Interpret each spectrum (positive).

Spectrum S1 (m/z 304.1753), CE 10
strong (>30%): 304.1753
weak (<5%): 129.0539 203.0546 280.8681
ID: Ion formula probably C14H26NO6+.
Peaks: 129.0539: C6H9O3+; 203.0546: C8H11O6+; 304.1753: C14H26NO6+ (precursor)

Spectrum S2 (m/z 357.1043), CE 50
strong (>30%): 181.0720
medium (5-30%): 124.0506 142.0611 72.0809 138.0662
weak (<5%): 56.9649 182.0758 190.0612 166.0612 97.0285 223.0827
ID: C13H17N4O8+; most likely C13H16N4O8 as [M+H]+. No structure assigned.
Peaks: 72.0809: C4H10N+; 124.0506: C5H6N3O+; 138.0662: C6H8N3O+; 142.0611: C5H8N3O2+; 181.0720: C7H9N4O2+; 190.0612: C9H8N3O2+

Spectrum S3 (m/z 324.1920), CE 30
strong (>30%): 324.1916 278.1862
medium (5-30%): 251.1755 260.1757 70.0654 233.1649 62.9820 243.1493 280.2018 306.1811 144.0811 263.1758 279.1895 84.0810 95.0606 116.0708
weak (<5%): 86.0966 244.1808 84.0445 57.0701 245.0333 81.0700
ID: Ion formula probably C16H26N3O4+.
Peaks: 57.0701: C4H9+; 70.0654: C4H8N+; 81.0700: C6H9+; 84.0445: C4H6NO+; 84.0810: C5H10N+; 86.0966: C5H12N+; 95.0606: C5H7N2+; 116.0708: C5H10NO2+; 144.0811: C10H10N+; 233.1649: C14H21N2O+ (C2H5NO3 lost); 243.1493: C15H19N2O+ (CH7NO3 lost); 244.1808: C15H22N3+ (CH4O4 lost); 251.1755: C14H23N2O2+ (C2H3NO2 lost); 260.1757: C15H22N3O+ (CH2O2 + H2O lost); 263.1758: C15H23N2O2+ (CH3NO2 lost); 278.1862: C15H24N3O2+ (CH2O2 lost); 280.2018: C15H26N3O2+ (CO2 lost); 306.1811: C16H24N3O3+ (H2O lost); 324.1916: C16H26N3O4+ (precursor)

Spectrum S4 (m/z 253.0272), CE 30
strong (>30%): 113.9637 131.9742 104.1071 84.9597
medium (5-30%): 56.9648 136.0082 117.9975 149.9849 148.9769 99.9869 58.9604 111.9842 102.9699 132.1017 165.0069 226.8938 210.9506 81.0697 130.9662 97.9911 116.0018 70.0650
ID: Likely metal adduct ion.

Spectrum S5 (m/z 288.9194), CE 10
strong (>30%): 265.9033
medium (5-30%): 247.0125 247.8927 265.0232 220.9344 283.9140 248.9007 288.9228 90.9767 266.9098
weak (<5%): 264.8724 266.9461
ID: Likely inorganic or metal-containing ion.

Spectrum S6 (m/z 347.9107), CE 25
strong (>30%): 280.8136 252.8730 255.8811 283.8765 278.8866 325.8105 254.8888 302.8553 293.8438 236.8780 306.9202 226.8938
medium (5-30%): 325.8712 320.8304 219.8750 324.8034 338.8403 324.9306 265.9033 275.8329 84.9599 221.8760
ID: Likely inorganic or metal-containing ion.

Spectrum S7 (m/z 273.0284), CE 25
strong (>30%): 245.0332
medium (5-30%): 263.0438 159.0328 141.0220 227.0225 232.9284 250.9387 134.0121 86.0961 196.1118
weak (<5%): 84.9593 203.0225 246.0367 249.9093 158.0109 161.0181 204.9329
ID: Probably not a sample metabolite as such: calcium adduct ion, CaC9H13O7+.

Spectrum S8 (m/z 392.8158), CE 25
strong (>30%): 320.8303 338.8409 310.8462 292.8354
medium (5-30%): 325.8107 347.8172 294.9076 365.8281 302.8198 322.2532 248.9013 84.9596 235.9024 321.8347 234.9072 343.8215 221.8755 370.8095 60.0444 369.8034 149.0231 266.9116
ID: Likely inorganic or metal-containing ion.

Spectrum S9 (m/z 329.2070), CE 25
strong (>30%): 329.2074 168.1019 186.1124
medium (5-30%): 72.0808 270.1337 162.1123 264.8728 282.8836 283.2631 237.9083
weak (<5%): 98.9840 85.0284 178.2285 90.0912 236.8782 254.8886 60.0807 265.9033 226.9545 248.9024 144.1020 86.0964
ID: Ion formula probably C16H29N2O5+.
Ranked candidates for C16H28N2O5 [M+H]+: C[N+](C)(C)CC(CC(=O)[O-])OC(=O)CCC(=O)N1CCCCC1 (in silico), p=14%; not listed, p=86%
Peaks: 60.0807: C3H10N+; 72.0808: C4H10N+; 85.0284: C4H5O2+; 86.0964: C5H12N+; 90.0912: C4H12NO+; 144.1020: C7H14NO2+; 162.1123: C7H16NO3+; 168.1019: C9H14NO2+; 186.1124: C9H16NO3+; 270.1337: C13H20NO5+ (C3H9N lost); 329.2074: C16H29N2O5+ (precursor)

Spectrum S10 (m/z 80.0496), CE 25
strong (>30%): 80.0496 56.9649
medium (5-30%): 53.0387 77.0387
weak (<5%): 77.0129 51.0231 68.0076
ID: Composition C5H6N+; not identified further.

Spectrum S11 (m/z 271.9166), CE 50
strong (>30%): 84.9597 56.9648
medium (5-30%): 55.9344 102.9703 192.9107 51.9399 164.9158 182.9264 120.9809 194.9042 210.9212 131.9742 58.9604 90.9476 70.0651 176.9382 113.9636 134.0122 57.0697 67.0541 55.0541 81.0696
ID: Likely inorganic or metal-containing ion.

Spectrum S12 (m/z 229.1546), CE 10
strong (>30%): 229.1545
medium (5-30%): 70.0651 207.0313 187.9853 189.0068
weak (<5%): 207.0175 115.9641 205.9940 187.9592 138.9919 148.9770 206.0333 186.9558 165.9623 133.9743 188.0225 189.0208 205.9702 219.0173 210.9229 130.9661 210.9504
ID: Composition C11H21N2O3+; not identified further. A better scan would help confirm this.

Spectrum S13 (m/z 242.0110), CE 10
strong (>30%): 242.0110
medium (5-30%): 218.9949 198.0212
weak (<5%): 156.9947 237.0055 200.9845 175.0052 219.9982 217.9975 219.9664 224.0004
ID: Probably not a sample metabolite as such: iron adduct ion, FeC8H12NO4+.

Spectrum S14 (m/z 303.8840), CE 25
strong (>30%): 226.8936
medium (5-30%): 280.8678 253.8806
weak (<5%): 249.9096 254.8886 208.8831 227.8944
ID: Likely inorganic or metal-containing ion.

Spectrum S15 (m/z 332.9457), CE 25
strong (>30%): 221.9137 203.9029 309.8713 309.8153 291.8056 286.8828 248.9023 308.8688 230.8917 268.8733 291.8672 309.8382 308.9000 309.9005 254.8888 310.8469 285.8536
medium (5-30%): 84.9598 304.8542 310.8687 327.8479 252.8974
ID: Likely inorganic or metal-containing ion.

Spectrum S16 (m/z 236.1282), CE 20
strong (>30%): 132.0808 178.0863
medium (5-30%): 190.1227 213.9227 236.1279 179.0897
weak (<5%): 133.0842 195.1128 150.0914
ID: [M+H]+ of C13H17NO3; best candidate, uncertain: 2-(3-oxobutylamino)-3-phenylpropanoic acid, CC(=O)CCNC(Cc1ccccc1)C(=O)O. Likely class: Carboxylic acids and derivatives.
Ranked candidates for C13H17NO3 [M+H]+: 2-(3-oxobutylamino)-3-phenylpropanoic acid, CC(=O)CCNC(Cc1ccccc1)C(=O)O, p=50%; not listed, p=50%
Peaks: 132.0808: C9H10N+; 178.0863: C10H12NO2+ (C3H6O lost); 190.1227: C12H16NO+ (CH2O2 lost); 236.1279: C13H18NO3+ (precursor)

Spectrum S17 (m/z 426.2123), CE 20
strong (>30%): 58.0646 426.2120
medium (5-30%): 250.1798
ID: Tentatively O-Desmethyltramadol glucuronide, CN(C)CC1CCCCC1(O)c1cccc(OC2OC(C(=O)O)C(O)C(O)C2O)c1 or a related isomer (C21H31NO8, [M+H]+).
Ranked candidates for C21H31NO8 [M+H]+: O-Desmethyltramadol glucuronide, CN(C)CC1CCCCC1(O)c1cccc(OC2OC(C(=O)O)C(O)C(O)C2O)c1, p=51%; CN(C)CC1CCCCC1(OC1OC(C(=O)O)C(O)C(O)C1O)c1cccc(O)c1, p=11%; not listed, p=38%
Peaks: 58.0646: C3H8N+; 250.1798: C15H24NO2+; 426.2120: C21H32NO8+ (precursor)

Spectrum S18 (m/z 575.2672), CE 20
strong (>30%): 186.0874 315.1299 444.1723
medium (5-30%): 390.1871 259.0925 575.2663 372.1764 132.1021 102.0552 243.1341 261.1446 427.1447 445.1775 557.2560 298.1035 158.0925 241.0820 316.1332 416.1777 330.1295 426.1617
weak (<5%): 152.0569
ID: Ion formula probably C23H39N6O11+.
Peaks: 102.0552: C4H8NO2+; 132.1021: C6H14NO2+; 152.0569: C5H6N5O+; 158.0925: C6H12N3O2+; 186.0874: C7H12N3O3+; 241.0820: C10H13N2O5+; 243.1341: C11H19N2O4+; 259.0925: C10H15N2O6+; 261.1446: C11H21N2O5+; 298.1035: C12H16N3O6+; 315.1299: C12H19N4O6+; 330.1295: C13H20N3O7+; 372.1764: C16H26N3O7+; 390.1871: C16H28N3O8+; 416.1777: C16H26N5O8+; 426.1617: C17H24N5O8+; 427.1447: C17H23N4O9+; 444.1723: C17H26N5O9+; 557.2560: C23H37N6O10+ (H2O lost); 575.2663: C23H39N6O11+ (precursor)

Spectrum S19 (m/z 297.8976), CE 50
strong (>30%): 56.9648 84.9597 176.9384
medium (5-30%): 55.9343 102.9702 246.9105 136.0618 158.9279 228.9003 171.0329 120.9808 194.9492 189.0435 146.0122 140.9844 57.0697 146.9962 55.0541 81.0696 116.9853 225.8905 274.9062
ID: Likely inorganic or metal-containing ion.

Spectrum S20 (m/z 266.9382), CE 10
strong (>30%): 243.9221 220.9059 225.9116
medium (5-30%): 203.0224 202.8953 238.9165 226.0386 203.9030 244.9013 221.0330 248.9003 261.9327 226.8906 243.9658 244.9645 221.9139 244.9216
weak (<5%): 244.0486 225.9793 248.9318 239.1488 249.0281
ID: Likely inorganic or metal-containing ion.

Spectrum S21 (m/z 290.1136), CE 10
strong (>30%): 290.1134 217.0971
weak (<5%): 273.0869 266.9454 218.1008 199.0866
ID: Ion formula probably C14H16N3O4+.
Peaks: 199.0866: C12H11N2O+ (C2H5NO3 lost); 217.0971: C12H13N2O2+ (C2H3NO2 lost); 273.0869: C14H13N2O4+ (NH3 lost); 290.1134: C14H16N3O4+ (precursor)

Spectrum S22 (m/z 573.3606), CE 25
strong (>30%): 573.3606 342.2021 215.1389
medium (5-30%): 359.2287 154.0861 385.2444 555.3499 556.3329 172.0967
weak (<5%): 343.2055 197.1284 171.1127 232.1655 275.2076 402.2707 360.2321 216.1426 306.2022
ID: C26H49N6O8+; most likely C26H48N6O8 as [M+H]+. No structure assigned.
Peaks: 154.0861: C8H12NO2+; 171.1127: C8H15N2O2+; 172.0967: C8H14NO3+; 197.1284: C10H17N2O2+; 215.1389: C10H19N2O3+; 232.1655: C10H22N3O3+; 275.2076: C12H27N4O3+; 342.2021: C16H28N3O5+; 359.2287: C16H31N4O5+; 385.2444: C18H33N4O5+; 402.2707: C18H36N5O5+; 555.3499: C26H47N6O7+ (H2O lost); 556.3329: C26H46N5O8+ (NH3 lost); 573.3606: C26H49N6O8+ (precursor)

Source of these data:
Study organism: Homo sapiens
Title: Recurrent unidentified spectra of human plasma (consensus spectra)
